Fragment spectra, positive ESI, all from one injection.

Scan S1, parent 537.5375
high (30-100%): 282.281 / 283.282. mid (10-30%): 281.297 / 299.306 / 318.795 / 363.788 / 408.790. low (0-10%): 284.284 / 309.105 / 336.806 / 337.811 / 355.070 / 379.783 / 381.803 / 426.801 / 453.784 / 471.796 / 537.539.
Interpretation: [M+H]+ of C34H68N2O2; a weak lead is N-[2-(hexadecanoylamino)ethyl]hexadecanamide, CCCCCCCCCCCCCCCC(=O)NCCNC(=O)CCCCCCCCCCCCCCC or something close to it. Class: Fatty Acyls. Estimated probability 0.65. It comes off at 639 s.
Possible structures for C34H68N2O2 [M+H]+ (probability): 0.65 N-[2-(hexadecanoylamino)ethyl]hexadecanamide, CCCCCCCCCCCCCCCC(=O)NCCNC(=O)CCCCCCCCCCCCCCC; 0.35 not listed
Peak assignments: 537.539 = C34H69N2O2+ (precursor); 299.306 = C18H39N2O+; 282.281 = C18H36NO+; 281.297 = C18H37N2+

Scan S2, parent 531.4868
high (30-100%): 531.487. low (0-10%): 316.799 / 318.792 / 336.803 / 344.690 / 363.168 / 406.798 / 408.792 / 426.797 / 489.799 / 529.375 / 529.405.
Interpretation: The ion is C32H64N2NaO2+. This ion alone may not settle the call. It comes off at 642 s.

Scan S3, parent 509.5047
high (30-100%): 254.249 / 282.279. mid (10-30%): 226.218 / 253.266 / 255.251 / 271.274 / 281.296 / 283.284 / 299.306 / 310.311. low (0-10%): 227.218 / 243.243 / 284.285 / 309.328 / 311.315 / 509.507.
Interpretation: [M+H]+ of C32H64N2O2; a weak lead is N-[2-(tetradecanoylamino)ethyl]hexadecanamide, CCCCCCCCCCCCCCCC(=O)NCCNC(=O)CCCCCCCCCCCCC or something close to it. Class: Fatty Acyls. Estimated probability 0.50. It comes off at 643 s.
Possible structures for C32H64N2O2 [M+H]+ (probability): 0.50 N-[2-(tetradecanoylamino)ethyl]hexadecanamide, CCCCCCCCCCCCCCCC(=O)NCCNC(=O)CCCCCCCCCCCCC; 0.50 not listed
Peak assignments: 509.507 = C32H65N2O2+ (precursor); 310.311 = C20H40NO+ (loss of C12H25NO); 309.328 = C20H41N2+; 299.306 = C18H39N2O+; 282.279 = C18H36NO+; 281.296 = C18H37N2+; 271.274 = C16H35N2O+; 254.249 = C16H32NO+; 253.266 = C16H33N2+; 226.218 = C14H28NO+

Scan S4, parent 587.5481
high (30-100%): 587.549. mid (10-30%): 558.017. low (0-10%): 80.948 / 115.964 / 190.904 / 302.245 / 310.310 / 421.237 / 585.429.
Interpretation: The ion is C36H72N2NaO2+. This ion alone may not settle the call. It comes off at 646 s.

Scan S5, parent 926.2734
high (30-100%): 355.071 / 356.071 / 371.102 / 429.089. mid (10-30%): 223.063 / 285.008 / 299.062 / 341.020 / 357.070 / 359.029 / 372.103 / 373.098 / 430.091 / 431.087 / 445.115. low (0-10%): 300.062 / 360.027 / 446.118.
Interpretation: Reads as siloxane background ion. Estimated probability 0.95. It comes off at 655 s.

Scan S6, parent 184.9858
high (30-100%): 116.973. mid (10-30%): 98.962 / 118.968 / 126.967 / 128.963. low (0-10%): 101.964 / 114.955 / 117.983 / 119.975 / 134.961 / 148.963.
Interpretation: Reads as inorganic or metal-containing ion. Estimated probability 0.80. It comes off at 665 s.

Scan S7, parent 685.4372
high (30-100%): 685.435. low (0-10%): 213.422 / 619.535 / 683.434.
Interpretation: The ion is C42H63NaO4P+. This ion alone may not settle the call. It comes off at 676 s.

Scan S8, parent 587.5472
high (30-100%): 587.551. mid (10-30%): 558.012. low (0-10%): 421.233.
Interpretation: Reads as inorganic or metal-containing ion. This scan alone may not settle the call. Estimated probability 0.72. It comes off at 676 s.

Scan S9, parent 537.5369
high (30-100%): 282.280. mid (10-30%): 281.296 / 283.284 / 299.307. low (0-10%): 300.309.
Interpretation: [M+H]+ of C34H68N2O2; a weak lead is N-[2-(hexadecanoylamino)ethyl]hexadecanamide, CCCCCCCCCCCCCCCC(=O)NCCNC(=O)CCCCCCCCCCCCCCC or something close to it. Class: Fatty Acyls. Estimated probability 0.68. It comes off at 693 s.
Possible structures for C34H68N2O2 [M+H]+ (probability): 0.68 N-[2-(hexadecanoylamino)ethyl]hexadecanamide, CCCCCCCCCCCCCCCC(=O)NCCNC(=O)CCCCCCCCCCCCCCC; 0.32 not listed
Peak assignments: 299.307 = C18H39N2O+; 282.280 = C18H36NO+; 281.296 = C18H37N2+

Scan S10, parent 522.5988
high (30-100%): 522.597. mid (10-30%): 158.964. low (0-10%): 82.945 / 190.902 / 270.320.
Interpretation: Ion formula probably C36H76N+. It comes off at 697 s.

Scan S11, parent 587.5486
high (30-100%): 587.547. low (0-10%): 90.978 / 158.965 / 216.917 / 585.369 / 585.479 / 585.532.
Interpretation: Reads as inorganic or metal-containing ion. Estimated probability 0.80. It comes off at 707 s.

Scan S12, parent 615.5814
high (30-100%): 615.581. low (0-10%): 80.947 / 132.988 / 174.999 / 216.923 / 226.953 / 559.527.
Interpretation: The ion is C38H76N2NaO2+. This ion alone may not settle the call. It comes off at 721 s.

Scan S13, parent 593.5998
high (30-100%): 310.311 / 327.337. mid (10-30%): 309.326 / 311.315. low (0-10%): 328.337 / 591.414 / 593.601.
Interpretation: [M+H]+ of C38H76N2O2; probably CCCCCCCCCCCCCCCCCC(=O)NCCNC(=O)CCCCCCCCCCCCCCCCC or a near isomer. Class: Fatty Acyls. Estimated probability 0.75. It comes off at 722 s.
Possible structures for C38H76N2O2 [M+H]+ (probability): 0.75 CCCCCCCCCCCCCCCCCC(=O)NCCNC(=O)CCCCCCCCCCCCCCCCC; 0.25 not listed
Peak assignments: 593.601 = C38H77N2O2+ (precursor); 327.337 = C20H43N2O+; 310.311 = C20H40NO+; 309.326 = C20H41N2+

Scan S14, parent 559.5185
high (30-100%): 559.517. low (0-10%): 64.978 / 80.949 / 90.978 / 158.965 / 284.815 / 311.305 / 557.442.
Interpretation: Reads as inorganic or metal-containing ion. Estimated probability 0.80. It comes off at 723 s.

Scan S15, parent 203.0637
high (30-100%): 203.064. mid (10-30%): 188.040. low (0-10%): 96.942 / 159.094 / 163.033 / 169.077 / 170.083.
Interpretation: The ion is C11H11N2S+. This scan alone may not settle the call. It comes off at 728 s.

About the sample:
Sample origin: Acinonyx jubatus
Instrument: maXis
Material: feces
Health: unhealthy (liver necrosis syndrome or other condition)
Data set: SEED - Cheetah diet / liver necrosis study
